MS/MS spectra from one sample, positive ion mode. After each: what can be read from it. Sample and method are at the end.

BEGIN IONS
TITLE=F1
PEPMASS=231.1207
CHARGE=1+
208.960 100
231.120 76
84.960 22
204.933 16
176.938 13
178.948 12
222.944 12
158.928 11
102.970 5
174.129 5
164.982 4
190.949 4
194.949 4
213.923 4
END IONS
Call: Reads as inorganic or metal-containing ion. Retention 0.9 min.

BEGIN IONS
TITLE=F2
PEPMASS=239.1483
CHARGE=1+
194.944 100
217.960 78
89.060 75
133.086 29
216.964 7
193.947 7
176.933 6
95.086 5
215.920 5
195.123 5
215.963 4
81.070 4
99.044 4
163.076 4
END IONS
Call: The ion is C10H23O6+. Much of the strong signal is not assigned to this ion. Retention 0.9 min.

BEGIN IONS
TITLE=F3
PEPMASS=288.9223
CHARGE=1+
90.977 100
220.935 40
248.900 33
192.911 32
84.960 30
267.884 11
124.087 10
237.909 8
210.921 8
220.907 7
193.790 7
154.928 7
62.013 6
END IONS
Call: Reads as inorganic or metal-containing ion. Retention 1.0 min.

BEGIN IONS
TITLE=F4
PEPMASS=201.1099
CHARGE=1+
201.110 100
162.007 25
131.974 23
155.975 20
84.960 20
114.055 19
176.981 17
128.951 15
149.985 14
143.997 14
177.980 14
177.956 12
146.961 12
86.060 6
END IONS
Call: Unassigned. Retention 1.0 min.

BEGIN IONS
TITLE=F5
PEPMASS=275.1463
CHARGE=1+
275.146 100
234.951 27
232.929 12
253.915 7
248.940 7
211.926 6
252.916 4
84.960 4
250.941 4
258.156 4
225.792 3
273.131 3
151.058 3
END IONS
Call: Best ion formula, uncertain: C11H24NaO6+. Another ion of the same compound would help confirm this. Retention 1.5 min.

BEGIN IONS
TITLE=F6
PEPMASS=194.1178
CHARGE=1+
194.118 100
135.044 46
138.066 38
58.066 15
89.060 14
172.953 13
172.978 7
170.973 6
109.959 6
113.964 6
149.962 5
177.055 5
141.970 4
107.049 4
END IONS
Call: Best ion formula, uncertain: C11H16NO2+. This scan alone may not settle the call. Retention 1.5 min.

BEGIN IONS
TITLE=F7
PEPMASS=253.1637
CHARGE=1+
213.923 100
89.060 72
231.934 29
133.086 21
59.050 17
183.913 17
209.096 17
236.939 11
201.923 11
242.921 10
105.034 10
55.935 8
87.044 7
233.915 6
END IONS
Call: Best ion formula, uncertain: C11H25O6+. The call may need more than this one scan. Much of the strong signal is not assigned to this ion. Retention 1.5 min.

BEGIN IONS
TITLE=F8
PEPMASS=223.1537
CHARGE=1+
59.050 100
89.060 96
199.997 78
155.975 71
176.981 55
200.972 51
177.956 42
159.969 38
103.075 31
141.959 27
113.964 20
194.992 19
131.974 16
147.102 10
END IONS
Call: Likely formula C10H22O5 ([M+H]+, ion C10H23O5+). Much of the strong signal is not assigned to this ion. Retention 1.6 min.

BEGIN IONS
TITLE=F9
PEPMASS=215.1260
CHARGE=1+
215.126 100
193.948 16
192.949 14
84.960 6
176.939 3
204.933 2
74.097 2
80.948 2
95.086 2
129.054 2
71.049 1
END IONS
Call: Low-mass fragments fit 95.086 C7H11+, 74.097 C4H12N+. Retention 1.7 min.

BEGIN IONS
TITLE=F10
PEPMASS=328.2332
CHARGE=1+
89.060 100 C4H9O2+
133.086 37 C6H13O3+
207.124 36
59.050 21 C3H7O+
124.087 18
311.206 18 C14H31O7+ (loss of NH3)
165.114 17
147.102 14 C7H15O3+
103.075 14 C5H11O2+
263.905 10
177.112 8 C8H17O4+
166.097 8
253.165 4 C11H25O6+ (loss of C3H9NO)
87.044 4
END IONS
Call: Tentatively COCCOCCOCCOCCOCCOCCOC (C14H30O7, [M+NH4]+). Retention 2.1 min.
Possible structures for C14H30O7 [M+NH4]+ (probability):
- 57% COCCOCCOCCOCCOCCOCCOC
- 43% none of these

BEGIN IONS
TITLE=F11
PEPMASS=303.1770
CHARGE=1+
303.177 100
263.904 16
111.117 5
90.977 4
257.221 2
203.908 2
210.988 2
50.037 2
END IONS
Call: The ion is C13H28NaO6+. Another ion of the same compound would help confirm this. Retention 2.2 min.

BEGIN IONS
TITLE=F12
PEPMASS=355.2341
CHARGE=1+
89.060 100 C4H9O2+
133.086 37 C6H13O3+
59.050 17 C3H7O+
90.977 13
87.044 12 C4H7O2+
73.029 7 C3H5O2+
220.936 7
103.075 7 C5H11O2+
314.877 6
90.063 4
134.090 4
177.112 4 C8H17O4+
147.102 4
119.937 4
END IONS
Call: Tentatively COCCOCCOCCOCCOCCOCCOCCCO or a related isomer (C16H34O8, [M+H]+). Likely class: Organooxygen compounds. Retention 2.3 min.
Possible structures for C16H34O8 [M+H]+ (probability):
- 23% COCCOCCOCCOCCOCCOCCOCCOC
- 5% COCCOCCOCCOCCOCCOCCOCCCO
- 72% none of these

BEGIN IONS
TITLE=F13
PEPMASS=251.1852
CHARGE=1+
59.050 100 C3H7O+
117.091 19 C6H13O2+
57.034 3
228.914 2
197.116 2
251.185 2 precursor
END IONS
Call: Tentatively Tetrapropylene glycol, CC(O)COC(C)COC(C)COC(C)CO (C12H26O5, [M+H]+). Likely class: Organooxygen compounds. Retention 2.3 min.
Possible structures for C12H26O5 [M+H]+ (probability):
- 53% Tetrapropylene glycol, CC(O)COC(C)COC(C)COC(C)CO
- 7% CC(O)COCC(C)OC(C)COCC(C)O
- 6% 1-[2-[2-(2-hydroxypropoxy)propoxy]propoxy]propan-2-ol, CC(O)COCC(C)OCC(C)OCC(C)O
- 4% 3-[3-[3-(3-hydroxypropoxy)propoxy]propoxy]propan-1-ol, OCCCOCCCOCCCOCCCO
- 30% none of these

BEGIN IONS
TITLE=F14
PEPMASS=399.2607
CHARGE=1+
89.060 100 C4H9O2+
133.086 56 C6H13O3+
71.086 21 C5H11+
129.055 19 C6H9O3+
147.065 12 C6H11O4+
85.101 9 C6H13+
111.044 8 C6H7O2+
87.044 8 C4H7O2+
59.050 8 C3H7O+
177.113 6 C8H17O4+
381.255 5
57.071 5 C4H9+
103.075 5 C5H11O2+
55.990 5
END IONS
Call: Best ion formula, uncertain: C18H39O9+. Retention 2.4 min.
Possible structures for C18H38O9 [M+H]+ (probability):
- 6% CC(O)COC(C)COCCOCCOCCOCCOCCOCCO (in silico)
- 6% COCCOCCOCCOCCOCCOCCOCCOCCOC
- 88% none of these

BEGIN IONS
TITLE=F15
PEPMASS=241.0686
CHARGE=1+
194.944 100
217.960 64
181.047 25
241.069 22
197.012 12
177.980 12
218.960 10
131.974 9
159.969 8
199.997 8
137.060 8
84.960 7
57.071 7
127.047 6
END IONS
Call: The ion is C9H14NaO6+. Another ion of the same compound would help confirm this. Much of the strong signal is not assigned to this ion. Retention 2.4 min.

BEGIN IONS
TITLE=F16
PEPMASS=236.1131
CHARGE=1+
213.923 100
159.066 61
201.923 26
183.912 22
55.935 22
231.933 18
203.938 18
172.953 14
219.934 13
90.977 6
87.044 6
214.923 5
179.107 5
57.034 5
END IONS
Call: The ion is C9H18NO6+. Much of the strong signal is not assigned to this ion. Retention 2.4 min.

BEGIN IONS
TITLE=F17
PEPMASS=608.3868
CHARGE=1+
89.060 100 C4H9O2+
133.086 45 C6H13O3+
355.069 33
91.058 23
177.112 21 C8H17O4+
285.009 9
87.045 6 C4H7O2+
299.061 6 C9H15O11+
448.518 5
239.096 5
289.858 5
89.018 5
228.182 4
60.947 4
END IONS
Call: Tentatively HO-PEG13-OH, OCCOCCOCCOCCOCCOCCOCCOCCOCCOCCOCCOCCOCCO (C26H54O14, [M+NH4]+). Likely class: Organooxygen compounds. Retention 2.5 min.
Possible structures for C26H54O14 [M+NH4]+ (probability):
- 63% HO-PEG13-OH, OCCOCCOCCOCCOCCOCCOCCOCCOCCOCCOCCOCCOCCO
- 37% none of these

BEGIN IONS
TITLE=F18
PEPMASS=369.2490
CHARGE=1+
89.060 100 C4H9O2+
124.087 90
59.050 43 C3H7O+
133.086 25 C6H13O3+
103.076 24 C5H11O2+
147.102 23 C7H15O3+
87.044 21 C4H7O2+
191.130 7 C9H19O4+
107.070 6 C4H11O3+
101.060 6 C5H9O2+
91.057 6
END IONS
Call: Best ion formula, uncertain: C17H37O8+. Another ion of the same compound would help confirm this. Retention 2.5 min.

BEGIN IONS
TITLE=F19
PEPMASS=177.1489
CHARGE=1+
59.050 100 C3H7O+
128.951 11
88.022 8
146.962 8
155.975 7
119.049 5
172.953 5
135.946 4
60.053 4
101.097 3
153.957 3
55.935 3
91.055 3
END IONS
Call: Best ion formula, uncertain: C9H21O3+. Likely class: Organooxygen compounds. Retention 2.8 min.

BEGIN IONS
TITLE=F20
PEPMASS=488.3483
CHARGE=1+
89.060 100 C4H9O2+
59.050 55 C3H7O+
133.086 46 C6H13O3+
103.075 40 C5H11O2+
147.102 30 C7H15O3+
117.055 19 C5H9O3+
101.060 14 C5H9O2+
191.129 10 C9H19O4+
87.044 7 C4H7O2+
177.112 5 C8H17O4+
131.070 5 C6H11O3+
205.143 4
148.105 3
473.386 3
END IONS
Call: Best ion formula, uncertain: C22H50NO10+. This scan alone may not settle the call. Retention 2.9 min.
Possible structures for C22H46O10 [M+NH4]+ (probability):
- 18% CCCOCCOCCOCCOCCOCCOCCOCCOCCOCCOC
- 7% COCCOCCOCCOCCOCCOCCOCCOCCOCCOC(C)C
- 75% none of these

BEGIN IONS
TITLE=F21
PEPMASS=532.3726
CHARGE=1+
89.060 100 C4H9O2+
133.086 49 C6H13O3+
59.050 39 C3H7O+
147.102 32 C7H15O3+
103.075 25 C5H11O2+
101.059 7 C5H9O2+
177.112 7 C8H17O4+
117.054 5 C5H9O3+
87.044 4 C4H7O2+
131.069 4
191.128 4
134.089 4
469.654 3
73.029 3
END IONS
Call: Likely formula C24H50O11 ([M+NH4]+, ion C24H54NO11+). Retention 3.0 min.
Possible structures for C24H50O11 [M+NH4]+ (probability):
- 17% COCCOCCOCCOCCOCCOCCOCCOCCOCCOCCOC(C)C
- 83% none of these

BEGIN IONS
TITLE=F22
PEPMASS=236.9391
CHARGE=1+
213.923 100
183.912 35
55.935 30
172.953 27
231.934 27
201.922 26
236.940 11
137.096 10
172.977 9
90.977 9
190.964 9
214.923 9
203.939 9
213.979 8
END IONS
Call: Reads as inorganic or metal-containing ion. Retention 3.0 min.

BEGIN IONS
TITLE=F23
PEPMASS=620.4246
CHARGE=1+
89.060 100 C4H9O2+
133.086 63 C6H13O3+
59.050 23 C3H7O+
103.076 11 C5H11O2+
177.113 10 C8H17O4+
147.102 9 C7H15O3+
112.897 7
396.392 6
87.044 6 C4H7O2+
86.008 6
90.099 5
90.063 5
66.986 5
67.916 5
END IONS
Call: Likely formula C28H58O13 ([M+NH4]+, ion C28H62NO13+). Likely class: Organooxygen compounds. Retention 3.1 min.
Possible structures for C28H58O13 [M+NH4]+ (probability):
- 10% COCCOCCOCCOCCOCCOCCOCCOCCOCCOCCOCCOCCOC(C)C
- 90% none of these

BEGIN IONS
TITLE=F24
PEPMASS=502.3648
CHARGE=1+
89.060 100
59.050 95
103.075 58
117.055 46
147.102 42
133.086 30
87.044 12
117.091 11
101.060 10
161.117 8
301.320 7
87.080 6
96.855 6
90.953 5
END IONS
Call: Low-mass fragments fit 117.055 C5H9O3+, 89.060 C4H9O2+, 87.044 C4H7O2+, 59.050 C3H7O+. Retention 3.1 min.

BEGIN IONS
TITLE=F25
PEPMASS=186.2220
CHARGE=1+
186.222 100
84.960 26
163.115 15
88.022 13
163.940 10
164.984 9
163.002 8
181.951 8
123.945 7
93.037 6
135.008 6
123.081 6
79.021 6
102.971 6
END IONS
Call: Best ion formula, uncertain: C12H28N+. The call may need more than this one scan. Retention 3.1 min.

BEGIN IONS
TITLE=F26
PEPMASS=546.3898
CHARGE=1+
89.060 100 C4H9O2+
59.050 45 C3H7O+
133.086 25 C6H13O3+
103.076 24 C5H11O2+
101.060 22 C5H9O2+
117.055 12 C5H9O3+
147.102 10 C7H15O3+
87.044 9 C4H7O2+
131.071 8 C6H11O3+
168.031 6 C7H6NO4+
273.797 6
256.092 5
337.859 5
419.826 5
END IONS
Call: Best ion formula, uncertain: C25H56NO11+. Likely class: Organooxygen compounds. Retention 3.2 min.
Possible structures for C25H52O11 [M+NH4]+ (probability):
- 24% CCCCOCCOCCOCCOCCOCCOCCOCCOCCOCCOCCOC
- 76% none of these

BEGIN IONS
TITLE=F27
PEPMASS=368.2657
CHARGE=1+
101.060 100 C5H9O2+
124.087 53
59.050 15 C3H7O+
102.063 2
END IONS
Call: Best ion formula, uncertain: C17H38NO7+. The call may need more than this one scan. Retention 3.6 min.

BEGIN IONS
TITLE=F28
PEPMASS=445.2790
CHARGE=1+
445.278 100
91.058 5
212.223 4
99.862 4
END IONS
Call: The ion is C21H42NaO8+. Another ion of the same compound would help confirm this. Retention 3.7 min.

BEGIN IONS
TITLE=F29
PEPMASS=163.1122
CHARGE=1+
107.049 100 C7H7O+ (loss of C4H8)
135.081 61 C9H11O+ (loss of C2H4)
163.112 35 precursor
139.982 26
105.034 10 C7H5O+ (loss of C4H10)
116.966 9
108.053 9
100.025 8
136.084 6
80.945 4
118.035 3
84.960 3
140.982 2
141.979 2
END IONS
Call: Likely formula C11H14O ([M+H]+, ion C11H15O+). This scan alone may not settle the call. Retention 3.7 min.

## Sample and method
MS platform: Q Exactive
Study design: Metabolic profiling of a molecule named 94NPD1 related to kulomo, from the sea hare-like mollusc Philinopsis speciosa. The run set holds one sample together with blanks and a standard mix.
Sample metadata: method: C18 RP UHPLC, positive LC-MS/MS, Q Exactive; run type: blank
Project: Kulomo-related molecule 94NPD1
